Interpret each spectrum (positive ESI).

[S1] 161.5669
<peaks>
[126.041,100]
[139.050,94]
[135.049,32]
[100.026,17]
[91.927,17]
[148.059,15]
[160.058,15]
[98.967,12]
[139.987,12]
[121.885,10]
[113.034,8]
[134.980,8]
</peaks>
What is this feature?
Formula: undetermined. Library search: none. Retention 133 s.

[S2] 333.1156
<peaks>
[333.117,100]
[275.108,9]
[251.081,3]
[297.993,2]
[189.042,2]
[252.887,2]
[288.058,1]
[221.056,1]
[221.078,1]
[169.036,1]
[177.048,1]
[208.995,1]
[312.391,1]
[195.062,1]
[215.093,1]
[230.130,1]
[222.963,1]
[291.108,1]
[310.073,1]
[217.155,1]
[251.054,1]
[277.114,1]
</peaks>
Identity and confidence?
Ion formula probably C12H22NaO9+. This scan alone may not settle the call. Retention 133 s.

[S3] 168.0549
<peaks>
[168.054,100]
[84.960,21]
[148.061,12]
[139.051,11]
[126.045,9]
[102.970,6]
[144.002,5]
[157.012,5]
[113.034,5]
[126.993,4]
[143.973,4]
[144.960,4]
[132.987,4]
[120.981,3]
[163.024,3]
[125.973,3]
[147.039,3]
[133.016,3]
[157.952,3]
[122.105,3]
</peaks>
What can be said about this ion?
Mass differences fit C2H2O to 126.045. Formula: undetermined. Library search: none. Retention 134 s.

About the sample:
Source: Homo sapiens
Acquired on: maXis impact HD
Method: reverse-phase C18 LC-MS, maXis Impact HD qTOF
Material: stool (fecal swab)
Extract: 90% ethanol-water
Dataset: American Gut Phase 1 - Metabolomics
